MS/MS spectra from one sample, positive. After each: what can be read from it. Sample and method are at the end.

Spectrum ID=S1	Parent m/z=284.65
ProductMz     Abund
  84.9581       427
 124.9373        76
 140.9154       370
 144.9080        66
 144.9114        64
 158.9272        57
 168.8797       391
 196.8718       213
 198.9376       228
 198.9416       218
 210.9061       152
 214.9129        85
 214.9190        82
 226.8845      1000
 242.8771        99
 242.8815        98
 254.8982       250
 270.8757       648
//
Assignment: Likely inorganic or metal-containing ion. Estimated probability 0.80. Retention 81 s.

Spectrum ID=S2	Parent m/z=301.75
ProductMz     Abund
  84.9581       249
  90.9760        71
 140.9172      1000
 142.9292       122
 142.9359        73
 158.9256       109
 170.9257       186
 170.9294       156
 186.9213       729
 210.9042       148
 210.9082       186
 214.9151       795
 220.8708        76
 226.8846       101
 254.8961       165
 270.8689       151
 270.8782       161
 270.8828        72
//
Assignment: Likely inorganic or metal-containing ion. Estimated probability 0.80. Retention 90 s.

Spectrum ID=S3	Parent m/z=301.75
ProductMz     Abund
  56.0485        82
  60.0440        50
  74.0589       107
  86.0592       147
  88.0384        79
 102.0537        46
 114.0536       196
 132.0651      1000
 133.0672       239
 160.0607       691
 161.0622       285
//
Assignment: Small ions: 60.0440 C2H6NO+. No formula scored well. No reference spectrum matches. Retention 233 s.

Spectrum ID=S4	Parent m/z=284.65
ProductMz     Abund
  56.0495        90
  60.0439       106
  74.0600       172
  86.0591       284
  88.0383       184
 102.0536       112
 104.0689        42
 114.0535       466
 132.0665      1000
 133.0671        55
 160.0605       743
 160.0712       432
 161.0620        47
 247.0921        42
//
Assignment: Small ions: 74.0600 C3H8NO+, 56.0495 C3H6N+. No formula scored well. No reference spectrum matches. Retention 242 s.

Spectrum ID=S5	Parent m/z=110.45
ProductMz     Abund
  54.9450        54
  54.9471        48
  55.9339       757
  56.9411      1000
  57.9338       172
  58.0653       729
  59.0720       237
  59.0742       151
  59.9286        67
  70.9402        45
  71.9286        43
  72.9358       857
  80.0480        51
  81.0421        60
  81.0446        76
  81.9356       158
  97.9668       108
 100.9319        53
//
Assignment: No formula scored well. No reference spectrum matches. Retention 284 s.

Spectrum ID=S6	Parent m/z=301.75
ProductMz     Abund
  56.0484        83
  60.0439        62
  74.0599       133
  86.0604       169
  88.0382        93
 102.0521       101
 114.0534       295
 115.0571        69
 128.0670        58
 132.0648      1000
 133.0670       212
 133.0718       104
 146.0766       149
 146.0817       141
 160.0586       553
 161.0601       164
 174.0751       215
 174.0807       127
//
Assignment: Small ions: 86.0604 C4H8NO+, 74.0599 C3H8NO+. No formula scored well. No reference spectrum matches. Retention 321 s.

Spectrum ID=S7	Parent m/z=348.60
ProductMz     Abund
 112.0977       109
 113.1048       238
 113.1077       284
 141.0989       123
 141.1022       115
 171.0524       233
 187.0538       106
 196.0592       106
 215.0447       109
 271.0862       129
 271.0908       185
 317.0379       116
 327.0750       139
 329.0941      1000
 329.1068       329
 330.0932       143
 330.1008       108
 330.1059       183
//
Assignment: Small ions: 141.1022 C7H13N2O+, 113.1077 C6H13N2+. No formula scored well. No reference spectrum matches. Retention 383 s.

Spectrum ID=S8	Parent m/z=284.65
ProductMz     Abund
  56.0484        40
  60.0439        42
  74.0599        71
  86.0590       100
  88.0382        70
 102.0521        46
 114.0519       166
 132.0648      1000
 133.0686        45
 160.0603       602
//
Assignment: Small ions: 74.0599 C3H8NO+. No formula scored well. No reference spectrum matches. Retention 399 s.

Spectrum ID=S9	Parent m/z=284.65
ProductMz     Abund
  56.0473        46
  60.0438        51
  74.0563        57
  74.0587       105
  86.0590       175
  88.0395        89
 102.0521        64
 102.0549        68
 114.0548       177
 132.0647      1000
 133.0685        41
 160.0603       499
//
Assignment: No formula scored well. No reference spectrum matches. Retention 496 s.

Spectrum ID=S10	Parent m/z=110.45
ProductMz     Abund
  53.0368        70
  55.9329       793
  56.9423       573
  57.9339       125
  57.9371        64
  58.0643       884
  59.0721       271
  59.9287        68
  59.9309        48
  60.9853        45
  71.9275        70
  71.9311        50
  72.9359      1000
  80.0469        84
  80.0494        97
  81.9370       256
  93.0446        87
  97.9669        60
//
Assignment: No formula scored well. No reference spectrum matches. Retention 511 s.

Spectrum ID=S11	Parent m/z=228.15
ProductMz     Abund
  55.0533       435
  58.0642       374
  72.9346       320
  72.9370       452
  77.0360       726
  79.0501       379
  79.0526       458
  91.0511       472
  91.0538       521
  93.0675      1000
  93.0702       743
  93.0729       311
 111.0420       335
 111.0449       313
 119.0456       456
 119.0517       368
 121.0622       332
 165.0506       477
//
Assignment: Small ions: 93.0702 C7H9+. No formula scored well. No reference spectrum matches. Retention 520 s.

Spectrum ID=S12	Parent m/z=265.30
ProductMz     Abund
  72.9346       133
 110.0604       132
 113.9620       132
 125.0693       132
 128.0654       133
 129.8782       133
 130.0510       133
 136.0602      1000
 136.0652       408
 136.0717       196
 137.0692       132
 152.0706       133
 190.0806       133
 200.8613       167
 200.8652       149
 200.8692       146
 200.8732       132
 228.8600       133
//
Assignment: No formula scored well. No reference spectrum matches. Retention 524 s.

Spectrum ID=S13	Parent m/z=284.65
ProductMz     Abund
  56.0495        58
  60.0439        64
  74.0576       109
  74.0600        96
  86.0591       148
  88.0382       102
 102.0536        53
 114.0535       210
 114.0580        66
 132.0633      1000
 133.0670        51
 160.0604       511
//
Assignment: Small ions: 74.0600 C3H8NO+, 56.0495 C3H6N+. No formula scored well. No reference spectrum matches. Retention 543 s.

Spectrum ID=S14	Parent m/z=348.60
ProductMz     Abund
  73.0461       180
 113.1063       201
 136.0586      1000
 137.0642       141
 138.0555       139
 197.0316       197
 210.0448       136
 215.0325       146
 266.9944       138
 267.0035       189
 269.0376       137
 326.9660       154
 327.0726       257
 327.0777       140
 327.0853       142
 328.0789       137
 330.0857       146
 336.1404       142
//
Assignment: Small ions: 138.0555 C7H8NO2+. No formula scored well. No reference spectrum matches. Retention 549 s.

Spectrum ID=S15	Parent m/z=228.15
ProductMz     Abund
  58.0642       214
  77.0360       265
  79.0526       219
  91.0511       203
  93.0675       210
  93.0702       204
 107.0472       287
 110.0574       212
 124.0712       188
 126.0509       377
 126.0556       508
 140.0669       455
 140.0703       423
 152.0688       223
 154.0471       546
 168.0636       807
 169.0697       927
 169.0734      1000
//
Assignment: Small ions: 93.0702 C7H9+. No formula scored well. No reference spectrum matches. Retention 571 s.

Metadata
Source given for the study: Water
Preparation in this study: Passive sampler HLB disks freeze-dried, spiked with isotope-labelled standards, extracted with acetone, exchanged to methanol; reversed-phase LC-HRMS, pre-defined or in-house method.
Method: in-house method, reversed-phase LC-HRMS
Material: drinking water passive sampler extract
